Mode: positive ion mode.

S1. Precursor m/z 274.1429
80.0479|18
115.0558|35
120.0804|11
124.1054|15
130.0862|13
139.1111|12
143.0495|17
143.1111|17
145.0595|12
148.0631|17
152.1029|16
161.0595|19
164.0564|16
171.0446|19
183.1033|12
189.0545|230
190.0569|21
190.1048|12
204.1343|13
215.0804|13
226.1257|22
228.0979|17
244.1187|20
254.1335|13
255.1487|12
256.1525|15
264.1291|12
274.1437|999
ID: Ion formula probably C16H20NO3+. Observed at 3.0 min.
Peak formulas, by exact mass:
- 120.0804 C8H10N+ (C8H10O3 lost)
- 130.0862 C6H12NO2+ (C10H8O lost)
- 139.1111 C9H15O+ (C7H5NO2 lost)
- 143.0495 C10H7O+ (C6H13NO2 lost)
- 161.0595 C10H9O2+ (C6H11NO lost)
- 189.0545 C11H9O3+ (C5H11N lost)
- 274.1437 C16H20NO3+ precursor

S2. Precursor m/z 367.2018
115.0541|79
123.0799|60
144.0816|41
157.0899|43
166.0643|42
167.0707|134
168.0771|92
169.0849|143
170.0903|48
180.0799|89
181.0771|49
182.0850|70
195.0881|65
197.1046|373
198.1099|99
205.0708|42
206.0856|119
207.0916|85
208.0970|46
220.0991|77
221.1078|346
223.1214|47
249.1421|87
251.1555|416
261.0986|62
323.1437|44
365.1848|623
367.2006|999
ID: Ion C22H27N2O3+, likely [M+H]+ of C22H26N2O3; structure open. Observed at 3.1 min.

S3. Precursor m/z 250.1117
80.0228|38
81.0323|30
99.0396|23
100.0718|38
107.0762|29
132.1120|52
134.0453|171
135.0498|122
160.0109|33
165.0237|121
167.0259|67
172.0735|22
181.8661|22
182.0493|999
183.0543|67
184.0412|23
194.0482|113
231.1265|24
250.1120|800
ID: [M+H]+ of C11H15N5S; best candidate, uncertain: N-(3-methylbut-2-enyl)-2-methylsulfanyl-7H-purin-6-amine, CSc1nc(NCC=C(C)C)c2[nH]cnc2n1. A better scan would help confirm this. Observed at 3.1 min.
Candidates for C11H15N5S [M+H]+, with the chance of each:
- N-(3-methylbut-2-enyl)-2-methylsulfanyl-7H-purin-6-amine, CSc1nc(NCC=C(C)C)c2[nH]cnc2n1 (0.53)
- none of these (0.47)
Peak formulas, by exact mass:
- 134.0453 C5H4N5+ (C6H12S lost)
- 182.0493 C6H8N5S+ (C5H8 lost)
- 194.0482 C7H8N5S+ (C4H8 lost)
- 250.1120 C11H16N5S+ precursor

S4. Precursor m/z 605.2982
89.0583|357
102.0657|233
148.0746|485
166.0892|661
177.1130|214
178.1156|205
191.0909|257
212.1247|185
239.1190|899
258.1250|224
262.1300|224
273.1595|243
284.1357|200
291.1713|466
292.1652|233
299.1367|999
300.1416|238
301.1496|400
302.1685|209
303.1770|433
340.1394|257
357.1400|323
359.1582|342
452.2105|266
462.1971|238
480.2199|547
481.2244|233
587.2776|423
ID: Ion C33H41N4O7+, likely [M+H]+ of C33H40N4O7; structure open. Likely class: Tetrapyrroles and derivatives. A better scan would help confirm this. Observed at 3.2 min.
Peak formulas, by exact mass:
- 102.0657 C3H8N3O+
- 148.0746 C9H10NO+
- 212.1247 C9H16N4O2+•
- 258.1250 C16H18O3+•
- 262.1300 C14H18N2O3+•
- 273.1595 C16H21N2O2+
- 284.1357 C13H20N2O5+•
- 291.1713 C19H21N3+•
- 292.1652 C15H22N3O3+
- 299.1367 C17H19N2O3+
- 301.1496 C12H21N4O5+
- 302.1685 C13H24N3O5+
- 340.1394 C16H22NO7+
- 357.1400 C14H21N4O7+
- 359.1582 C19H23N2O5+

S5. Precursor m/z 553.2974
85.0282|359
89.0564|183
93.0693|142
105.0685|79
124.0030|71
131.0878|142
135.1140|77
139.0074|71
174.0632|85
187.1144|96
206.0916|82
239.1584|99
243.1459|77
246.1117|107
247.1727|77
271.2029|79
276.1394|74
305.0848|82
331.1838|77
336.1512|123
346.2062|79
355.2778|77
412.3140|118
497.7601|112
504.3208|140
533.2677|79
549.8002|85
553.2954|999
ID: Fragments with one fitting formula: 93.0693 C7H9+, 85.0282 C4H5O2+. Observed at 3.3 min.

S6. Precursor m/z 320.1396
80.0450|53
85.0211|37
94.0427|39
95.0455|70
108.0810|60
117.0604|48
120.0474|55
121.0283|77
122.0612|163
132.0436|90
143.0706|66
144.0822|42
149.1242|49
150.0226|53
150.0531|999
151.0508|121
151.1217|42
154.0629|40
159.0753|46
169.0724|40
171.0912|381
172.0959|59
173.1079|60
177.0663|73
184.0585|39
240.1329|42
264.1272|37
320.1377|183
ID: Ion C19H18N3O2+, likely [M+H]+ of C19H17N3O2; structure open. Some main peaks are unassigned, so the spectrum may be mixed. Observed at 3.4 min.

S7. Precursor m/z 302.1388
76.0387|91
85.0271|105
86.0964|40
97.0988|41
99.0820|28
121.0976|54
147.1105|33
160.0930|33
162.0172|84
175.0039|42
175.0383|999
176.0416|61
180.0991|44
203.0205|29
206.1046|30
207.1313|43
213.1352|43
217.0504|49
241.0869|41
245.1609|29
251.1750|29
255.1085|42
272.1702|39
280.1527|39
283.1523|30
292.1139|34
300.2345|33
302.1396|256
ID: Ion formula probably C17H20NO4+. Observed at 3.4 min.
Peak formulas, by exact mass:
- 76.0387 C2H6NO2+
- 85.0271 C4H5O2+
- 175.0383 C10H7O3+ (C7H13NO lost)
- 302.1396 C17H20NO4+ precursor

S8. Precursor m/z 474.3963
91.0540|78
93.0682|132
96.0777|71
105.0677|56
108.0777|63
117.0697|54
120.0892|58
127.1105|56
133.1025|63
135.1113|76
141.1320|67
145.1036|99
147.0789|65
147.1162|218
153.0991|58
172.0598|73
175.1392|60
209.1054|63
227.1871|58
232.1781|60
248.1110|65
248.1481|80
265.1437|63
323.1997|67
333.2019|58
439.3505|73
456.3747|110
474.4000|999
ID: Fragments with one fitting formula: 147.1162 C11H15+, 117.0697 C9H9+, 91.0540 C7H7+. Often a marker: 91.0540 (benzyl or tropylium); isomers are possible. Observed at 3.4 min.

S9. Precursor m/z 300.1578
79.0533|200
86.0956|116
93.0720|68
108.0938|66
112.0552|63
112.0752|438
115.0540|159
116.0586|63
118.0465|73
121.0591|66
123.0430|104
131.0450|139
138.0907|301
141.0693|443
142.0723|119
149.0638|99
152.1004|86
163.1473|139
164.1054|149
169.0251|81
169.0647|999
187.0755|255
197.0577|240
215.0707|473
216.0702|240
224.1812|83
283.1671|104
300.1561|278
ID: [M+H]+ of C18H21NO3; best candidate, uncertain: O=C(C=CC=CC=Cc1ccc(O)c(O)c1)N1CCCCC1. Observed at 3.4 min.
Candidates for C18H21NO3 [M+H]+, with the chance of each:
- O=C(C=CC=CC=Cc1ccc(O)c(O)c1)N1CCCCC1 (0.62)
- none of these (0.38)
Peak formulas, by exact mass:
- 79.0533 C6H7+
- 86.0956 C5H12N+
- 112.0752 C6H10NO+ (C12H12O2 lost)
- 115.0540 C9H7+ (C9H15NO3 lost)
- 123.0430 C7H7O2+ (C11H15NO lost)
- 138.0907 C8H12NO+ (C10H10O2 lost)
- 141.0693 C11H9+ (C7H13NO3 lost)
- 163.1473 C12H19+ (C6H3NO3 lost)
- 164.1054 C10H14NO+ (C8H8O2 lost)
- 169.0647 C12H9O+ (C6H13NO2 lost)
- 187.0755 C12H11O2+ (C6H11NO lost)
- 300.1561 C18H22NO3+ precursor

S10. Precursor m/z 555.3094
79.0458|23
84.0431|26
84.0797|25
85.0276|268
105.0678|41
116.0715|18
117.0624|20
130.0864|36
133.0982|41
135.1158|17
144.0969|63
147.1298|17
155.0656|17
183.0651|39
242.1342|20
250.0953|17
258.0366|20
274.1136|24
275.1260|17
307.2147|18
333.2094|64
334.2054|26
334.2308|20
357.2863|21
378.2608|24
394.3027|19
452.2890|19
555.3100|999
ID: Fragments with one fitting formula: 135.1158 C10H15+, 130.0864 C6H12NO2+, 85.0276 C4H5O2+, 84.0797 C5H10N+. Observed at 3.5 min.

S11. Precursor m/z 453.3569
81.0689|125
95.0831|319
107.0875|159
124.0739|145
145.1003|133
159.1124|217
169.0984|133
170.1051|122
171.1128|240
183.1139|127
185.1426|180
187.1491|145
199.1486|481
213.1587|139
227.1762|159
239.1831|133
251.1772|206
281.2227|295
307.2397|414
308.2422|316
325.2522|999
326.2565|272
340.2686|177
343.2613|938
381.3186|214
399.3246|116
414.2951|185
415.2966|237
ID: Ion formula probably C27H49O5+. Some main peaks are unassigned, so the spectrum may be mixed. Observed at 3.7 min.

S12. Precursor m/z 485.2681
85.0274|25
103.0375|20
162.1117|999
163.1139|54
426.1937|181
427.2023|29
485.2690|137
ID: Losses from the precursor: C3H9N to 426.1937. Formula candidates: C24H41N2O6S+, score 0.08. Observed at 3.7 min.

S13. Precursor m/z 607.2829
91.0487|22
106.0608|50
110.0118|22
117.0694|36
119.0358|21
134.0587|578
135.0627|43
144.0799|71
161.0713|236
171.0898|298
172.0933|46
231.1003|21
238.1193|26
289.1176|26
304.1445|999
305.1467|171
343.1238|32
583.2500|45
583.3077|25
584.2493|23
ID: Ion formula probably C38H35N6O2+. Observed at 3.7 min.
Peak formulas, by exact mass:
- 134.0587 C8H8NO+
- 144.0799 C10H10N+

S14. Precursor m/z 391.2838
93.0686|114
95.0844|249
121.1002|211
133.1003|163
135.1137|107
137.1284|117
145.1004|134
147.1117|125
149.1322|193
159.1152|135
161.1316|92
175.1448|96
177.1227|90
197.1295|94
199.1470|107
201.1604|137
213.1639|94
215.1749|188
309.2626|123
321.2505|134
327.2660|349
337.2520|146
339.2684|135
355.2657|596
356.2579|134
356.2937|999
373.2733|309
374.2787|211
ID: The ion is C24H39O4+. A better scan would help confirm this. Observed at 3.8 min.

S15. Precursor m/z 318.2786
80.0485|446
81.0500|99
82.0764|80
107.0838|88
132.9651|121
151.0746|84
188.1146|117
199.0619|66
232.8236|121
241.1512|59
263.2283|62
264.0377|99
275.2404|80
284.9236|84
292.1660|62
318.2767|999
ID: The ion is C21H36NO+. Observed at 3.8 min.

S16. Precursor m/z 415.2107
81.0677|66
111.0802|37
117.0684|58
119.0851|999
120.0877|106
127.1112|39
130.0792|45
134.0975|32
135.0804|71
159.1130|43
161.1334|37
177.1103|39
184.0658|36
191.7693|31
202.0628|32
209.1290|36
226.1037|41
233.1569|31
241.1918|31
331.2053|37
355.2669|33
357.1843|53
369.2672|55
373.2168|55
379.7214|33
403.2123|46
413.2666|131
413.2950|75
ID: Ion C24H31O6+, likely [M+H]+ of C24H30O6; structure open. Observed at 4.1 min.
Candidates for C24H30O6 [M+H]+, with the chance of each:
- Austinoneol, C=C1C2(C)CC3=C(C)C4(C=CC(=O)OC4(C)C)CCC3(C)C1(C(=O)OC)C(=O)C2O (0.14)
- none of these (0.86)
Peak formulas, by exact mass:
- 119.0851 C9H11+
- 135.0804 C9H11O+

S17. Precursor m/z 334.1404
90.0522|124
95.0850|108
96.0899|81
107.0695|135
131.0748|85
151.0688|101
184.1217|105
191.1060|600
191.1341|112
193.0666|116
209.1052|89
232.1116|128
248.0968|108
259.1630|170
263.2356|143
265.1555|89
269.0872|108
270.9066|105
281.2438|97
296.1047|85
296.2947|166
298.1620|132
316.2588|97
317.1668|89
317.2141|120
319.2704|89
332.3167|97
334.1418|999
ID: Ion formula probably C19H21NNaO3+. Another ion of the same compound would help confirm this. Observed at 4.3 min.

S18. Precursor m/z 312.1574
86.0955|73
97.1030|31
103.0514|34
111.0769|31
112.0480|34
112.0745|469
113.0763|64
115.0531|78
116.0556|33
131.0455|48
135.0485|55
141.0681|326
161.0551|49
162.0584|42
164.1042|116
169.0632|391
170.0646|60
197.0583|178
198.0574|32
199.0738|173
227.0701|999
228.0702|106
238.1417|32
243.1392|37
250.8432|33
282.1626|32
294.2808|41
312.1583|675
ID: [M+H]+ of C19H21NO3; best candidate, uncertain: Piperettine, O=C(C=CC=CC=Cc1ccc2c(c1)OCO2)N1CCCCC1. Likely class: Benzodioxoles. Observed at 4.4 min.
Candidates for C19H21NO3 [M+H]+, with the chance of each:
- Piperettine, O=C(C=CC=CC=Cc1ccc2c(c1)OCO2)N1CCCCC1 (0.70)
- none of these (0.30)
Peak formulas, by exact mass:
- 86.0955 C5H12N+
- 112.0745 C6H10NO+
- 115.0531 C9H7+ (C10H15NO3 lost)
- 169.0632 C12H9O+ (C7H13NO2 lost)
- 197.0583 C13H9O2+ (C6H13NO lost)
- 199.0738 C13H11O2+ (C6H11NO lost)
- 227.0701 C14H11O3+ (C5H11N lost)
- 312.1583 C19H22NO3+ precursor

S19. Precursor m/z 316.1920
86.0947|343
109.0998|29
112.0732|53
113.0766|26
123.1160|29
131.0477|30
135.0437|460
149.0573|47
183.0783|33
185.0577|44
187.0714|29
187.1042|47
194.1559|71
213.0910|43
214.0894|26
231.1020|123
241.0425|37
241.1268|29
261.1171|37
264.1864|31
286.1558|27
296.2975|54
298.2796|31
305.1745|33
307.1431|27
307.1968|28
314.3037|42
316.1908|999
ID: Ion formula probably C19H26NO3+. Observed at 4.4 min.

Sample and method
Species: Homo sapiens
MS platform: maXis
Clinical group: healthy
Material: feces
Method: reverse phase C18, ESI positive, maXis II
Extract: methanol-water (1:1)
Dataset: twin study
